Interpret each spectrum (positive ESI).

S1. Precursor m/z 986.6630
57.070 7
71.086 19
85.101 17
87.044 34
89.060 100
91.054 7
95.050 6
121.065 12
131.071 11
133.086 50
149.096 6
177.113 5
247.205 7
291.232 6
Tentatively CCCCCCCCCc1ccc(OCCOCCOCCOCCOCCOCCOCCOCCOCCOCCOCCOCCOCCOCCOCCOCCOCCO)cc1 or a related isomer (C49H92O18, [M+NH4]+). Class: Phenol ethers. Confidence 0.52. RT = 405 s.
Possible structures for C49H92O18 [M+NH4]+ (probability): CCCCCCCCCc1ccc(OCCOCCOCCOCCOCCOCCOCCOCCOCCOCCOCCOCCOCCOCCOCCOCCOCCO)cc1 0.37; CCCCCCC(C)(C)c1ccc(OCCOCCOCCOCCOCCOCCOCCOCCOCCOCCOCCOCCOCCOCCOCCOCCOCCO)cc1 0.08; CCCCCC(C)(CC)c1ccc(OCCOCCOCCOCCOCCOCCOCCOCCOCCOCCOCCOCCOCCOCCOCCOCCOCCO)cc1 0.07; none of these 0.48
Peaks: 291.232: C19H31O2+; 247.205: C17H27O+; 177.113: C8H17O4+; 149.096: C10H13O+; 133.086: C6H13O3+; 131.071: C6H11O3+; 121.065: C8H9O+; 95.050: C6H7O+; 91.054: C7H7+; 89.060: C4H9O2+; 87.044: C4H7O2+; 85.101: C6H13+; 71.086: C5H11+; 57.070: C4H9+

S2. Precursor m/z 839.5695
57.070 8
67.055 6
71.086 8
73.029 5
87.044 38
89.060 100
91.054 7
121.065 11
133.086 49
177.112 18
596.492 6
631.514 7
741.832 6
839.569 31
Best ion formula, uncertain: C41H84NaO15+. Another ion of the same compound would help confirm this. Confidence 0.55. RT = 409 s.
Peaks: 839.569: C41H84NaO15+ (precursor); 631.514: C36H71O8+; 177.112: C8H17O4+; 133.086: C6H13O3+; 121.065: C8H9O+; 91.054: C7H7+; 89.060: C4H9O2+; 87.044: C4H7O2+; 73.029: C3H5O2+; 71.086: C5H11+; 67.055: C5H7+; 57.070: C4H9+

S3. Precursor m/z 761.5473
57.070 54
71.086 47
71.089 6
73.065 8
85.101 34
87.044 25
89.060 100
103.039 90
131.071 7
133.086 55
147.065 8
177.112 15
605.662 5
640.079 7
Small ions: 133.086 C6H13O3+, 131.071 C6H11O3+, 103.039 C4H7O3+, 89.060 C4H9O2+, 87.044 C4H7O2+, 85.101 C6H13+, 73.065 C4H9O+, 71.086 C5H11+, 57.070 C4H9+. Commonly read as 133.086 (polyethylene glycol unit), 89.060 (polyethylene glycol unit), though other structures fit. RT = 432 s

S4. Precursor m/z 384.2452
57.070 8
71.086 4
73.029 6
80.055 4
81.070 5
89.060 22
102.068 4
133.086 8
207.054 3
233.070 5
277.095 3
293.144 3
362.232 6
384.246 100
Small ions: 133.086 C6H13O3+, 89.060 C4H9O2+, 81.070 C6H9+, 73.029 C3H5O2+, 71.086 C5H11+, 57.070 C4H9+. Commonly read as 133.086 (polyethylene glycol unit), 89.060 (polyethylene glycol unit), though other structures fit. RT = 435 s

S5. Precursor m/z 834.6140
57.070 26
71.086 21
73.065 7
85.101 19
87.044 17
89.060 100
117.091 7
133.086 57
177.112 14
C41H88NO15+; most likely C41H84O15 as [M+NH4]+. No structure assigned. Class: Organooxygen compounds. Confidence 0.83. RT = 441 s.
Possible structures for C41H84O15 [M+NH4]+ (probability): CCCCCCCCCCCCCOCCOCCOCCOCCOCCOCCOCCOCCOCCOCCOCCOCCOCCOCCO 0.28; CC(C)CCCCCCCCCCOCCOCCOCCOCCOCCOCCOCCOCCOCCOCCOCCOCCOCCOCCO 0.06; none of these 0.66
Peaks: 177.112: C8H17O4+; 133.086: C6H13O3+; 117.091: C6H13O2+; 89.060: C4H9O2+; 87.044: C4H7O2+; 85.101: C6H13+; 73.065: C4H9O+; 71.086: C5H11+; 57.070: C4H9+

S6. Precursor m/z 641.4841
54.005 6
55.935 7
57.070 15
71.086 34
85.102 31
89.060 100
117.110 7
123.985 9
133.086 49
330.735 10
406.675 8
C33H69O11+; most likely C33H68O11 as [M+H]+. No structure assigned. Class: Organooxygen compounds. Confidence 0.74. RT = 450 s.
Possible structures for C33H68O11 [M+H]+ (probability): C13-Alcohol-10-ethoxylate, CCCCCCCCCCCCCOCCOCCOCCOCCOCCOCCOCCOCCOCCOCCO 0.48; none of these 0.52
Peaks: 133.086: C6H13O3+; 89.060: C4H9O2+; 85.102: C6H13+; 71.086: C5H11+; 57.070: C4H9+

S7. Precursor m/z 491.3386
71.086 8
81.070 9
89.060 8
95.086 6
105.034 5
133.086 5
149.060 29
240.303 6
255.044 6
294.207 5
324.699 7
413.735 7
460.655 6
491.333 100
Small ions: 95.086 C7H11+, 89.060 C4H9O2+, 81.070 C6H9+, 71.086 C5H11+. Commonly read as 89.060 (polyethylene glycol unit), though other structures fit. RT = 450 s

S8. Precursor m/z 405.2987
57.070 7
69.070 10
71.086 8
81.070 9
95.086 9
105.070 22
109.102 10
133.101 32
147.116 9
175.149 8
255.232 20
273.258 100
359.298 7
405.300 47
Candidate ion formulas, none certain: C25H41O4+ (89% of fragment height). Small ions: 147.116 C11H15+, 133.101 C10H13+, 109.102 C8H13+, 105.070 C8H9+, 95.086 C7H11+, 81.070 C6H9+, 71.086 C5H11+, 69.070 C5H9+, 57.070 C4H9+. RT = 455 s

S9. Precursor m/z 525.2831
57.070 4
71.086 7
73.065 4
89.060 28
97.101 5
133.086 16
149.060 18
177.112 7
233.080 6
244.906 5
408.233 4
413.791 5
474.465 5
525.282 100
Candidate ion formulas, none certain: C24H46O10P+ (71% of fragment height); C29H42NaO7+ (71% of fragment height). Top candidate: [M+H]+ of C24H45O10P. If C24H46O10P+: main product ions: 233.080 C6H18O7P+, 177.112 C8H17O4+, 149.060 C9H9O2+, 133.086 C6H13O3+, 97.101 C7H13+, 89.060 C4H9O2+, 73.065 C4H9O+, 71.086 C5H11+, 57.070 C4H9+. RT = 457 s

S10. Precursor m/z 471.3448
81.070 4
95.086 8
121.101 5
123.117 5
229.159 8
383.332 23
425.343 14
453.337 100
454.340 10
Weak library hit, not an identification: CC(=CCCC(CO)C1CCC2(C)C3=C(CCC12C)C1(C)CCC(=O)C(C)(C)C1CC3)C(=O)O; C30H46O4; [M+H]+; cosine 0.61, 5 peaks. Small ions: 95.086 C7H11+. RT = 462 s

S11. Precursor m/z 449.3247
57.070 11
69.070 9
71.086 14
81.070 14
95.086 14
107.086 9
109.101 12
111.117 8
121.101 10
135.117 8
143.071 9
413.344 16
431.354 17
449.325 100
Small ions: 143.071 C7H11O3+, 135.117 C10H15+, 121.101 C9H13+, 111.117 C8H15+, 109.101 C8H13+, 107.086 C8H11+, 95.086 C7H11+, 81.070 C6H9+, 71.086 C5H11+, 69.070 C5H9+, 57.070 C4H9+. RT = 466 s

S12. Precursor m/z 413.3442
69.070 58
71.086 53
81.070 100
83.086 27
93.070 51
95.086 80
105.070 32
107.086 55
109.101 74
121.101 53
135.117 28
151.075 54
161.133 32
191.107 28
Candidate ion formulas, none certain: C25H49O2S+ (94% of fragment height). Small ions: 161.133 C12H17+, 135.117 C10H15+, 121.101 C9H13+, 109.101 C8H13+, 107.086 C8H11+, 105.070 C8H9+, 95.086 C7H11+, 93.070 C7H9+, 83.086 C6H11+, 81.070 C6H9+, 71.086 C5H11+, 69.070 C5H9+. RT = 470 s

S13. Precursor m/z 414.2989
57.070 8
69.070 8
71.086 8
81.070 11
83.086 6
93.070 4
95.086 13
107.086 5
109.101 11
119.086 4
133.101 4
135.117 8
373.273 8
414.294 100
Candidate ion formulas, none certain: C26H40NO3+ (100% of fragment height); C19H45NO6P+ (94% of fragment height). Small ions: 135.117 C10H15+, 133.101 C10H13+, 119.086 C9H11+, 109.101 C8H13+, 107.086 C8H11+, 95.086 C7H11+, 93.070 C7H9+, 83.086 C6H11+, 81.070 C6H9+, 71.086 C5H11+, 69.070 C5H9+, 57.070 C4H9+. RT = 479 s

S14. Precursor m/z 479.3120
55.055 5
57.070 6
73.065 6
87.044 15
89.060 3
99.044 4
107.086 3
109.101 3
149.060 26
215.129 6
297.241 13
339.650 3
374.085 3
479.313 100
Small ions: 109.101 C8H13+, 107.086 C8H11+, 89.060 C4H9O2+, 87.044 C4H7O2+, 73.065 C4H9O+, 57.070 C4H9+, 55.055 C4H7+. RT = 481 s

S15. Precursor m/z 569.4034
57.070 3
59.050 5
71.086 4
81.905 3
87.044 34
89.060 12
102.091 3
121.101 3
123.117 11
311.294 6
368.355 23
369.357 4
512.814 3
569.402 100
Best ion formula, uncertain: C30H58NaO8+. Another ion of the same compound would help confirm this. Confidence 0.67. RT = 481 s.
Peaks: 569.402: C30H58NaO8+ (precursor); 311.294: C20H39O2+; 123.117: C9H15+; 121.101: C9H13+; 87.044: C4H7O2+; 71.086: C5H11+; 59.050: C3H7O+; 57.070: C4H9+

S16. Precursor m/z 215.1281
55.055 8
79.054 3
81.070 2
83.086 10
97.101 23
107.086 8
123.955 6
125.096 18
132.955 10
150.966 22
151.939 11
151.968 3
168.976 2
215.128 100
Best ion formula, uncertain: C11H19O4+. Confidence 0.51. RT = 485 s.
Peaks: 215.128: C11H19O4+ (precursor); 125.096: C8H13O+ (loss of C3H6O3); 107.086: C8H11+; 97.101: C7H13+; 83.086: C6H11+; 81.070: C6H9+; 79.054: C6H7+; 55.055: C4H7+

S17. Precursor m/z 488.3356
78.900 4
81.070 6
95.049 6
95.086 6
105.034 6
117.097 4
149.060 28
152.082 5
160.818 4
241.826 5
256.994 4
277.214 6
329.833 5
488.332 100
Small ions: 152.082 C7H10N3O+, 95.086 C7H11+, 95.049 C6H7O+, 81.070 C6H9+. RT = 487 s

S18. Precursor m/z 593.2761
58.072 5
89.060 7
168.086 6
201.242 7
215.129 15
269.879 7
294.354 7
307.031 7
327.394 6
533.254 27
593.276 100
Losses from the precursor: C2H4O2 to 533.254. Small ions: 89.060 C4H9O2+. Commonly read as 89.060 (polyethylene glycol unit), though other structures fit. RT = 490 s

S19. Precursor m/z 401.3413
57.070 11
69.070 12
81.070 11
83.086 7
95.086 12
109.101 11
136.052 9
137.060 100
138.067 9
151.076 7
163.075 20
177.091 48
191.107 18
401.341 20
Ion formula C27H45O2+; adduct and structure open. A better scan would help confirm this. Confidence 0.97. RT = 494 s.
Possible structures for C27H44O2 [M+H]+ (probability): CC(=CCCC1(C)CCc2cc(O)cc(C)c2O1)CCCC(C)CCCC(C)C 0.30; none of these 0.70
Peaks: 401.341: C27H45O2+ (precursor); 191.107: C12H15O2+; 177.091: C11H13O2+; 163.075: C10H11O2+; 151.076: C9H11O2+; 137.060: C8H9O2+; 109.101: C8H13+; 95.086: C7H11+; 83.086: C6H11+; 81.070: C6H9+; 69.070: C5H9+; 57.070: C4H9+

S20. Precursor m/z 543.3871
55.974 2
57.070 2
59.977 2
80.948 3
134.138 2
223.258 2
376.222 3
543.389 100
Ion formula C28H56NaO8+; adduct and structure open. Another ion of the same compound would help confirm this. RT = 495 s

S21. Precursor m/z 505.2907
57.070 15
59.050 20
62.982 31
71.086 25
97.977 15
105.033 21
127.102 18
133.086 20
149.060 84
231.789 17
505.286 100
Small ions: 71.086 C5H11+, 59.050 C3H7O+, 57.070 C4H9+. RT = 497 s

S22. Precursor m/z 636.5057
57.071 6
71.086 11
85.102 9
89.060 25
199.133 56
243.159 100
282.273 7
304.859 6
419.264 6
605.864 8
Candidate ion formulas, none certain: C34H70NO9+ (75% of fragment height). Top candidate: [M+NH4]+ of C34H66O9. If C34H70NO9+: assigned ions: 243.159 C13H23O4+, 199.133 C11H19O3+, 85.102 C6H13+, 71.086 C5H11+, 57.071 C4H9+. RT = 514 s

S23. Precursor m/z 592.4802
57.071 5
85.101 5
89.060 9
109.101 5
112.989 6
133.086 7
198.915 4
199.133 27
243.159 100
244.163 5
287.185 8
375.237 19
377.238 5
Candidate ion formulas, none certain: C32H66NO8+ (70% of fragment height). Small ions: 133.086 C6H13O3+, 109.101 C8H13+, 89.060 C4H9O2+, 85.101 C6H13+. RT = 515 s

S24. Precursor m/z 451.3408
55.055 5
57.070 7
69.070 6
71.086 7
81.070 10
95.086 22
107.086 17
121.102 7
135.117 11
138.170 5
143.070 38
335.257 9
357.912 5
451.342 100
Candidate ion formulas, none certain: C27H47O5+ (90% of fragment height). If C27H47O5+: fragments: 335.257 C21H35O3+, 143.070 C7H11O3+, 135.117 C10H15+, 121.102 C9H13+, 107.086 C8H11+, 95.086 C7H11+, 81.070 C6H9+, 71.086 C5H11+, 69.070 C5H9+, 57.070 C4H9+, 55.055 C4H7+. RT = 515 s

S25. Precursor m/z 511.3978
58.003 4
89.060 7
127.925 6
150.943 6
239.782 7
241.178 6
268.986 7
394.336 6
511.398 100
Best ion formula, uncertain: C30H55O6+. A better scan would help confirm this. RT = 525 s

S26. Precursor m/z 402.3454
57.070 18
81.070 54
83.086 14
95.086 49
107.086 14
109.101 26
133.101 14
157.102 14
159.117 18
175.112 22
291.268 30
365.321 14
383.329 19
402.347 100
C27H45O2+; most likely C27H44O2 as [M+H]+. No structure assigned. What was isolated is the M+1 isotope of that ion. Confidence 0.79. RT = 528 s

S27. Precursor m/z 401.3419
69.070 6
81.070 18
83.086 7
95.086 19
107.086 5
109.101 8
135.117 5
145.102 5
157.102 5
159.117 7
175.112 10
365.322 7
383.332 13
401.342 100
[M+H]+ of C27H44O2; probably 7-Oxocholesterol, CC(C)CCCC(C)C1CCC2C3C(=O)C=C4CC(O)CCC4(C)C3CCC12C or a near isomer. Class: Steroids and steroid derivatives. Confidence 0.76. RT = 529 s.
Possible structures for C27H44O2 [M+H]+ (probability): 7-Oxocholesterol, CC(C)CCCC(C)C1CCC2C3C(=O)C=C4CC(O)CCC4(C)C3CCC12C 0.45; CC(C)CCCC(C)C1CCC2C3C(=O)C4OC45CCCCC5(C)C3CCC12C 0.06; 7-Dehydrocholesterol 5,6-oxide, CC(C)CCCC(C)C1CCC2C3=CC4OC45CC(O)CCC5(C)C3CCC21C 0.04; none of these 0.45
Peaks: 401.342: C27H45O2+ (precursor); 383.332: C27H43O+ (loss of H2O); 365.322: C27H41+ (loss of 2 H2O); 175.112: C12H15O+; 159.117: C12H15+; 157.102: C12H13+; 145.102: C11H13+; 135.117: C10H15+; 109.101: C8H13+; 107.086: C8H11+; 95.086: C7H11+; 83.086: C6H11+; 81.070: C6H9+; 69.070: C5H9+

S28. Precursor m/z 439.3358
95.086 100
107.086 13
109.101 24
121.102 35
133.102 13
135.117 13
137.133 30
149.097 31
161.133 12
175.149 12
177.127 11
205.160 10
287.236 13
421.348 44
Small ions: 149.097 C10H13O+, 137.133 C10H17+, 135.117 C10H15+, 133.102 C10H13+, 121.102 C9H13+, 109.101 C8H13+, 107.086 C8H11+, 95.086 C7H11+. RT = 536 s

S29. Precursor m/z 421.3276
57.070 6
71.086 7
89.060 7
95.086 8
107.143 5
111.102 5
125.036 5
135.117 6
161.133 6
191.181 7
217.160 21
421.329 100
Candidate ion formulas, none certain: C21H45N2O6+ (68% of fragment height). Small ions: 161.133 C12H17+, 135.117 C10H15+, 95.086 C7H11+, 89.060 C4H9O2+, 71.086 C5H11+, 57.070 C4H9+. Commonly read as 89.060 (polyethylene glycol unit), though other structures fit. RT = 556 s

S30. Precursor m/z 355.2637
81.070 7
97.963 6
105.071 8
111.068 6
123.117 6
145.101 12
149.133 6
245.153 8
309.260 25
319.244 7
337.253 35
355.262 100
Best ion formula, uncertain: C24H35O2+. Confidence 0.87. RT = 564 s.
Peaks: 355.262: C24H35O2+ (precursor); 337.253: C24H33O+ (loss of H2O); 245.153: C16H21O2+; 149.133: C11H17+; 145.101: C11H13+; 123.117: C9H15+; 105.071: C8H9+; 81.070: C6H9+

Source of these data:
Organism: Homo sapiens
Acquired on: Q Exactive
Extract: 50% methanol
Method: C18 RP-UHPLC Q Exactive positive
Swab type: S3
Material: feces
Dataset: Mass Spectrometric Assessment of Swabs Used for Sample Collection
